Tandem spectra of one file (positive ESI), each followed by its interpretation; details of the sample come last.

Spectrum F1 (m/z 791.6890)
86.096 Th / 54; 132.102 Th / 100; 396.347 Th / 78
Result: Composition C48H91N2O6+; not identified further. Class: Carboxylic acids and derivatives. (p = 0.98). Elutes at 17.1 min.
Peak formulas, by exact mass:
- 86.096 C5H12N+
- 132.102 C6H14NO2+
- 396.347 C24H46NO3+

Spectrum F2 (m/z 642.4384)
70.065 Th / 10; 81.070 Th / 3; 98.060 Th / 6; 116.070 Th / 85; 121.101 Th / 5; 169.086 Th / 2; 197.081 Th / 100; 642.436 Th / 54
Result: Small ions: 116.070 C5H10NO2+, 98.060 C5H8NO+, 70.065 C4H8N+. Candidate ion formulas, none certain: C38H60NO7+ (score 0.22, explains 100%). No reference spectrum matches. Elutes at 13.5 min.

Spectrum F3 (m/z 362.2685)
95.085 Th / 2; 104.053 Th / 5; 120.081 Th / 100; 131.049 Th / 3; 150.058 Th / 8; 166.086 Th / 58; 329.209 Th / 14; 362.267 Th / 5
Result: Tentatively methyl (2S)-2-(dodecanoylamino)-3-phenylpropanoate, CCCCCCCCCCCC(=O)NC(Cc1ccccc1)C(=O)OC or a related isomer (C22H35NO3, [M+H]+). Class: Carboxylic acids and derivatives. (p = 0.51). Elutes at 14.6 min.
Peak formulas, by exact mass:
- 120.081 C8H10N+
- 166.086 C9H12NO2+
- 362.267 precursor

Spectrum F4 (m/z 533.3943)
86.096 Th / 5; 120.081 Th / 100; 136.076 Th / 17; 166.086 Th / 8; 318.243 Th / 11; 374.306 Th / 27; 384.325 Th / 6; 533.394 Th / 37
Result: Candidate ion formulas, none certain: C31H53N2O5+ (score 0.79, explains 100%). Assuming C31H53N2O5+: peaks explained: 384.325 C26H42NO+, 374.306 C24H40NO2+, 318.243 C20H32NO2+, 166.086 C9H12NO2+, 136.076 C8H10NO+, 120.081 C8H10N+, 86.096 C5H12N+. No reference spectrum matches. Elutes at 15.9 min.

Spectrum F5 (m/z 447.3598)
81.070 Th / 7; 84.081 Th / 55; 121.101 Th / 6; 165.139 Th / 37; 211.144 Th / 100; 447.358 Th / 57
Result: Ion formula probably C27H47N2O3+. (p = 0.86). Elutes at 17.8 min.
Peak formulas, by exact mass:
- 81.070 C6H9+
- 84.081 C5H10N+
- 121.101 C9H13+
- 165.139 C10H17N2+
- 211.144 C11H19N2O2+
- 447.358 precursor

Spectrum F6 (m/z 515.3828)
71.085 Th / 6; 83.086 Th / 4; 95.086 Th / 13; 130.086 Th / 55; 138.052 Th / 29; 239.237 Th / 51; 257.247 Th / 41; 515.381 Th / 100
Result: Small ions: 130.086 C6H12NO2+, 95.086 C7H11+, 83.086 C6H11+, 71.085 C5H11+. No formula scored well. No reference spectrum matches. Elutes at 16.8 min.

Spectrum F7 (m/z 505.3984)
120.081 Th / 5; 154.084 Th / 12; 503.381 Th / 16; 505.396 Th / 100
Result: C28H54N2NaO4+; most likely C28H54N2O4 as [M+Na]+. No structure assigned. Class: Carboxylic acids and derivatives. This ion alone may not settle the call. (p = 0.90). Elutes at 17.1 min.
Peak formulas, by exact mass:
- 120.081 C8H10N+
- 154.084 C6H13NNaO2+
- 505.396 precursor

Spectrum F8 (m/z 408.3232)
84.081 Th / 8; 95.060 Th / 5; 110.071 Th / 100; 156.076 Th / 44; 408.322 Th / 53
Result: Ion formula probably C23H42N3O3+. Class: Carboxylic acids and derivatives. (p = 0.74). Elutes at 13.1 min.
Peak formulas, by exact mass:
- 84.081 C5H10N+
- 95.060 C5H7N2+
- 110.071 C5H8N3+
- 156.076 C6H10N3O2+
- 408.322 precursor

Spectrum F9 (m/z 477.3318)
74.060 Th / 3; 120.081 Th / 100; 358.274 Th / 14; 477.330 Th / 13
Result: C27H45N2O5+; most likely C27H44N2O5 as [M+H]+. No structure assigned. Class: Carboxylic acids and derivatives. (p = 0.78). Elutes at 14.2 min.
Structure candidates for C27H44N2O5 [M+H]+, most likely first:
- CC(C)CCCCCCCCCCCC(=O)NC(Cc1ccccc1)C(=O)NC(CO)C(=O)O (in silico), p=0.09
- CCCCCCCCCCCCCCC(=O)NC(Cc1ccccc1)C(=O)NC(CO)C(=O)O (in silico), p=0.03
- something else, p=0.88
Peak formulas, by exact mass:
- 120.081 C8H10N+
- 358.274 C23H36NO2+
- 477.330 precursor

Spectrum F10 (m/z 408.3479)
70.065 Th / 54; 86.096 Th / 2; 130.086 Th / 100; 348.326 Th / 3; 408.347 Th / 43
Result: Ion formula probably C25H46NO3+. (p = 0.90). Elutes at 18.5 min.
Peak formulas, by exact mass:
- 70.065 C4H8N+
- 130.086 C6H12NO2+
- 408.347 precursor

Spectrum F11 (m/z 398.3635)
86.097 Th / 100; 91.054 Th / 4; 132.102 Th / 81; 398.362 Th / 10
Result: Tentatively 4-methyl-2-(octadecanoylamino)pentanoic acid, CCCCCCCCCCCCCCCCCC(=O)NC(CC(C)C)C(=O)O or a related isomer (C24H47NO3, [M+H]+). Class: Carboxylic acids and derivatives. (p = 0.53). Elutes at 18.1 min.
Structure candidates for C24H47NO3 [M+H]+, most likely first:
- 4-methyl-2-(octadecanoylamino)pentanoic acid, CCCCCCCCCCCCCCCCCC(=O)NC(CC(C)C)C(=O)O, p=0.24
- 2-(octadecanoylamino)hexanoic acid, CCCCCCCCCCCCCCCCCC(=O)NC(CCCC)C(=O)O, p=0.13
- 3-methyl-2-(octadecanoylamino)pentanoic acid, CCCCCCCCCCCCCCCCCC(=O)NC(C(=O)O)C(C)CC, p=0.09
- something else, p=0.54
Peak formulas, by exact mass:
- 86.097 C5H12N+
- 132.102 C6H14NO2+
- 398.362 precursor

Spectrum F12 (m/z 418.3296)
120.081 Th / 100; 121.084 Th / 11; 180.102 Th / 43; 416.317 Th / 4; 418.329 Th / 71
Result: Probably FA 18:1 amide of leucine, C24H45NO3, as [M+Na]+. This ion alone may not settle the call. (p = 0.77). Elutes at 17.0 min.
Peak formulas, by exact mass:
- 120.081 C8H10N+
- 180.102 C10H14NO2+
- 418.329 precursor

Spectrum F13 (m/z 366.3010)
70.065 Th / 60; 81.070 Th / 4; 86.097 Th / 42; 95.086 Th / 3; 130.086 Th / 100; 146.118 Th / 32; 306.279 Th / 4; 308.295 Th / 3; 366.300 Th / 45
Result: C22H40NO3+; most likely C22H39NO3 as [M+H]+. No structure assigned. (p = 0.81). Elutes at 16.4 min.
Structure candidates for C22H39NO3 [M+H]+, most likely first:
- CCCCCCC=CCCCCCCCC(=O)N1CCCC1C(=O)OC (in silico), p=0.15
- something else, p=0.85
Peak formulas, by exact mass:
- 70.065 C4H8N+
- 86.097 C5H12N+
- 130.086 C6H12NO2+
- 146.118 C7H16NO2+
- 366.300 precursor

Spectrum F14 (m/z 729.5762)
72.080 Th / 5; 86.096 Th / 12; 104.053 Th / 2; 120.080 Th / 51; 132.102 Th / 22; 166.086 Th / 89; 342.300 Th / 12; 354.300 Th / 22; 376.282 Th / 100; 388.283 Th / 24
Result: Small ions: 132.102 C6H14NO2+, 120.080 C8H10N+, 86.096 C5H12N+, 72.080 C4H10N+. Commonly read as 120.080 (phenylalanine immonium), though other structures fit. Candidate ion formulas, none certain: C44H77N2O6+ (score 0.16, explains 97%). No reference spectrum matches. Elutes at 15.2 min.

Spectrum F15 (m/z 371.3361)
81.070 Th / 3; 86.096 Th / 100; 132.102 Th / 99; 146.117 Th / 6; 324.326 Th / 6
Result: Ion formula probably C22H44NO3+. What was isolated is the M+1 isotope of that ion. (p = 0.71). Elutes at 16.5 min.

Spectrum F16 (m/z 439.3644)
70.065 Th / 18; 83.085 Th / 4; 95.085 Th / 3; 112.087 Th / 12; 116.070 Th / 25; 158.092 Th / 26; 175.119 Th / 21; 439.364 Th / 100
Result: A weak lead: FA 18:1 amide of arginine, C24H46N4O3, [M+H]+. (p = 0.51). Elutes at 13.0 min.
Peak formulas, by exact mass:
- 70.065 C4H8N+
- 83.085 C6H11+
- 95.085 C7H11+
- 112.087 C5H10N3+
- 116.070 C5H10NO2+
- 158.092 C6H12N3O2+
- 175.119 C6H15N4O2+
- 439.364 precursor

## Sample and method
Species: Pseudoalteromonas
MS platform: impact II
Medium: agar
Extract: Wet
Strain: Cnat-2-18
Dataset: Bacterial Isolates from Scleractinia Coral
